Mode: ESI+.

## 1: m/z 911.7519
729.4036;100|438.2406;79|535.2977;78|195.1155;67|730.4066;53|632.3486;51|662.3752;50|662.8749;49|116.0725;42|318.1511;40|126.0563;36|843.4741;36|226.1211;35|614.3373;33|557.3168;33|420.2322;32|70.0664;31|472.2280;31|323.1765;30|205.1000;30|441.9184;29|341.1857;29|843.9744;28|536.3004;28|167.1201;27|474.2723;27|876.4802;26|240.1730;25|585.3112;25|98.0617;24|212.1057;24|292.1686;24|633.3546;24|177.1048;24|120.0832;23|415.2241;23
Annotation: By mass alone: 116.0725 C5H10NO2+, 98.0617 C5H8NO+, 70.0664 C4H8N+. Possible markers: 70.0664 (proline immonium). Observed at 4.3 min.

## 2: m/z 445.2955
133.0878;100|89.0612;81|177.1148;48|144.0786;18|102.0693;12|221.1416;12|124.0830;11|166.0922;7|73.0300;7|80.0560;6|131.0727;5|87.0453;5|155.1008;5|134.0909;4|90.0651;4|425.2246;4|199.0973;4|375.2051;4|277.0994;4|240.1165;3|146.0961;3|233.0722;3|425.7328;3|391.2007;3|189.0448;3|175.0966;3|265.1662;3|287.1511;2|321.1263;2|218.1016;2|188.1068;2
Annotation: By mass alone: 89.0612 C4H9O2+, 87.0453 C4H7O2+, 73.0300 C3H5O2+. Possible markers: 89.0612 (polyethylene glycol unit). Observed at 3.9 min.

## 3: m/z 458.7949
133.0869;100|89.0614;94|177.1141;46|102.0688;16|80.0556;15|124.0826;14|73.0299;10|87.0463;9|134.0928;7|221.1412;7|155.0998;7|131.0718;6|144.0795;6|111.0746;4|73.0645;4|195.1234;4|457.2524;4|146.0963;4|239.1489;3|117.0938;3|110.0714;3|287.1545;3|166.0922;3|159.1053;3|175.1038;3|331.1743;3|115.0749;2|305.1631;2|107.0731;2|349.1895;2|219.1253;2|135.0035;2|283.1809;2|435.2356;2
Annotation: By mass alone: 89.0614 C4H9O2+, 73.0299 C3H5O2+. Possible markers: 89.0614 (polyethylene glycol unit). Observed at 4.0 min.

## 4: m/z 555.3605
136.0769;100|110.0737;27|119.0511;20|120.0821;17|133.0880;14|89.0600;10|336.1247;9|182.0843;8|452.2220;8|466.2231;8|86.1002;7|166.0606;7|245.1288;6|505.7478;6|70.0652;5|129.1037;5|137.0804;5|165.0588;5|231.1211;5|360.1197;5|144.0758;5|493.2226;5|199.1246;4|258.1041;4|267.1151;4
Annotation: By mass alone: 89.0600 C4H9O2+, 70.0652 C4H8N+. Observed at 4.2 min.

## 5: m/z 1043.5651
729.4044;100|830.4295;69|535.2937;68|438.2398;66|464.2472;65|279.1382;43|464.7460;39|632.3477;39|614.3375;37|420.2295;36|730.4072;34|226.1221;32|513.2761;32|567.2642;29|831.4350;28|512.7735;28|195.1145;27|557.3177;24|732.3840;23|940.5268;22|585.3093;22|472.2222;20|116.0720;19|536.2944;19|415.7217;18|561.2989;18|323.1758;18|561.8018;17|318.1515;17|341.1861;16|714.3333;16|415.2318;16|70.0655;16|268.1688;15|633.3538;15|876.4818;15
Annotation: By mass alone: 116.0720 C5H10NO2+, 70.0655 C4H8N+. Possible markers: 70.0655 (proline immonium). Observed at 4.4 min.

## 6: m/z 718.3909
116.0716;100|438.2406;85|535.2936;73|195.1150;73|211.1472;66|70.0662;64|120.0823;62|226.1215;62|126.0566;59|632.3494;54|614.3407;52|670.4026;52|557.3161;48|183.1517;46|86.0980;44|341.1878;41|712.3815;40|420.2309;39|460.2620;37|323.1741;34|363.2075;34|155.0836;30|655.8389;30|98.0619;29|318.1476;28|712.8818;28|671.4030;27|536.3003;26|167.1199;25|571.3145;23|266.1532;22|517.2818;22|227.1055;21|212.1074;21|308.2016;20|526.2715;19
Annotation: By mass alone: 167.1199 C9H15N2O+, 126.0566 C6H8NO2+, 116.0716 C5H10NO2+, 98.0619 C5H8NO+, 86.0980 C5H12N+, 70.0662 C4H8N+. Possible markers: 86.0980 (leucine or isoleucine immonium), 70.0662 (proline immonium). Observed at 4.1 min.

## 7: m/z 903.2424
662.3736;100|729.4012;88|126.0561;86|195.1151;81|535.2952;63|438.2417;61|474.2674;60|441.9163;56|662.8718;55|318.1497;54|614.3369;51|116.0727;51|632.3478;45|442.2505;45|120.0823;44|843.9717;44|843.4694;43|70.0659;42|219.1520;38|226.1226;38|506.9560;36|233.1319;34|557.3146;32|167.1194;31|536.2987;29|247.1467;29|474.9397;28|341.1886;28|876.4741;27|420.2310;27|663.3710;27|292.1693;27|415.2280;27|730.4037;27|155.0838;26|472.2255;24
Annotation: By mass alone: 70.0659 C4H8N+. Possible markers: 70.0659 (proline immonium). Observed at 4.2 min.

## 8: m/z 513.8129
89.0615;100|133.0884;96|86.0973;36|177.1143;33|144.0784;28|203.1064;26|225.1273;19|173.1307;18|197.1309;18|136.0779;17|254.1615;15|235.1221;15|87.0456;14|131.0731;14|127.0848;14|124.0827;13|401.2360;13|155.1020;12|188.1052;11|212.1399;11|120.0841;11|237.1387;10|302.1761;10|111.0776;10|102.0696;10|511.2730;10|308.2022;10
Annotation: By mass alone: 89.0615 C4H9O2+, 87.0456 C4H7O2+, 86.0973 C5H12N+. Possible markers: 89.0615 (polyethylene glycol unit), 86.0973 (leucine or isoleucine immonium). Observed at 4.1 min.

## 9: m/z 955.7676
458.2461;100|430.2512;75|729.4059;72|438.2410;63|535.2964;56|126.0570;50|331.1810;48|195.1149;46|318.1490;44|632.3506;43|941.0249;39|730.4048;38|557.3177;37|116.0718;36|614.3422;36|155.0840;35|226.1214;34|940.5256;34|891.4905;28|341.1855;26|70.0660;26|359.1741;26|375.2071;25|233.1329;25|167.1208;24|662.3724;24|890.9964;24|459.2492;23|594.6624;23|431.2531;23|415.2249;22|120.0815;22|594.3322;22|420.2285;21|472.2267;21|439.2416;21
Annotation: By mass alone: 116.0718 C5H10NO2+, 70.0660 C4H8N+. Possible markers: 70.0660 (proline immonium). Observed at 4.3 min.

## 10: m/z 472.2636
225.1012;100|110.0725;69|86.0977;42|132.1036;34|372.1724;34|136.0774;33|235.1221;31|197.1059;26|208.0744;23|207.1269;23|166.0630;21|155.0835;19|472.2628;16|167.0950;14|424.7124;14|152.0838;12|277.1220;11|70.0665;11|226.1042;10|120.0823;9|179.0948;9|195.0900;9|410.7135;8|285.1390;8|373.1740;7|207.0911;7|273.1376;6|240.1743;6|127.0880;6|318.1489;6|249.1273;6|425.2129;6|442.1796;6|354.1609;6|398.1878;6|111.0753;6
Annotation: By mass alone: 132.1036 C6H14NO2+, 86.0977 C5H12N+, 70.0665 C4H8N+. Possible markers: 86.0977 (leucine or isoleucine immonium). Observed at 4.0 min.

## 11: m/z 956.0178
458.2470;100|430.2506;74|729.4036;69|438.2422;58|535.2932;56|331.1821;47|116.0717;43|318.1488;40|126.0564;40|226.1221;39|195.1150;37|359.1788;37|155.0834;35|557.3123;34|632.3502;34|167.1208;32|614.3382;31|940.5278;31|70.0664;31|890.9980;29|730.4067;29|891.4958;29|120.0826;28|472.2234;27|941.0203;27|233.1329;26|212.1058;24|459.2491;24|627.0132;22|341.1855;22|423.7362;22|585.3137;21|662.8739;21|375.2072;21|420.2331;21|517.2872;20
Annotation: By mass alone: 116.0717 C5H10NO2+, 70.0664 C4H8N+. Possible markers: 70.0664 (proline immonium). Observed at 4.3 min.

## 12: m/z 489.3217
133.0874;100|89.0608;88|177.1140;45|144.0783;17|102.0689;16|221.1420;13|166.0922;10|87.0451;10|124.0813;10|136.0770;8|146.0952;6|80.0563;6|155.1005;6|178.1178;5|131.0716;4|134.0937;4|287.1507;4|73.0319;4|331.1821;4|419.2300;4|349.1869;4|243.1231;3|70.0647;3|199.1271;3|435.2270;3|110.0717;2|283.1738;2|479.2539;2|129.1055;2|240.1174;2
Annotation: By mass alone: 89.0608 C4H9O2+, 87.0451 C4H7O2+. Possible markers: 89.0608 (polyethylene glycol unit). Observed at 4.1 min.

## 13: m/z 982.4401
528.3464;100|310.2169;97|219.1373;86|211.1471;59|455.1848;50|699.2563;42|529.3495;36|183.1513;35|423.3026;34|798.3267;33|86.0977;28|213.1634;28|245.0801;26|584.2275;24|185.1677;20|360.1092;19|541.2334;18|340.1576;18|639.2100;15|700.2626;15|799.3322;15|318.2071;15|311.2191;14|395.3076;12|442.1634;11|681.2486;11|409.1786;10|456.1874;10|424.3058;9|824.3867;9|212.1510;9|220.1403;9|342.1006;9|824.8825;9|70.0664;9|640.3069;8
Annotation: By mass alone: 86.0977 C5H12N+, 70.0664 C4H8N+. Possible markers: 86.0977 (leucine or isoleucine immonium). Observed at 4.0 min.

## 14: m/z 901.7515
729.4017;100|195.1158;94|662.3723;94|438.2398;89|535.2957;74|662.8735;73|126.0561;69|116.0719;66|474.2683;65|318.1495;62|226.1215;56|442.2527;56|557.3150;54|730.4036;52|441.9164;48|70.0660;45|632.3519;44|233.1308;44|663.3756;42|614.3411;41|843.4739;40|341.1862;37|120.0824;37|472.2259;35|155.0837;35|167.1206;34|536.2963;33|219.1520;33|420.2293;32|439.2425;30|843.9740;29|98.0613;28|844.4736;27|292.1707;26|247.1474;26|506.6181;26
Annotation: By mass alone: 116.0719 C5H10NO2+, 70.0660 C4H8N+. Possible markers: 70.0660 (proline immonium). Observed at 4.3 min.

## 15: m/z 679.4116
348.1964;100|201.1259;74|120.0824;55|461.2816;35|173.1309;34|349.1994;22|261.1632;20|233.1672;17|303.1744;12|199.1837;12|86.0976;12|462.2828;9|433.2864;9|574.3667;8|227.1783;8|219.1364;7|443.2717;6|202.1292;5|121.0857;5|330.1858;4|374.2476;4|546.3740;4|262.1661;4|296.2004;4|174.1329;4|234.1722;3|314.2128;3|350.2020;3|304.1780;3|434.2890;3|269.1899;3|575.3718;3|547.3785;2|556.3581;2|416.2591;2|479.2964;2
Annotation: Best ion formula, uncertain: C33H55N6O9+. This scan alone may not settle the call. Confidence 0.72. Observed at 4.2 min.
Peak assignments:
  86.0976 C5H12N+
  120.0824 C8H10N+
  173.1309 C13H17+
  227.1783 C17H23+
  233.1672 C14H21N2O+
  261.1632 C20H21+
  348.1964 C23H26NO2+
  374.2476 C21H32N3O3+
  433.2864 C21H41N2O7+
  461.2816 C22H41N2O8+

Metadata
Species: Homo sapiens
MS platform: maXis
Time: time point 8
Extract: methanol
Material: saliva
Treatment: after tooth brushing
Project: SEED - Saliva Metabolomics
Tags: SEED, Saliva
Repository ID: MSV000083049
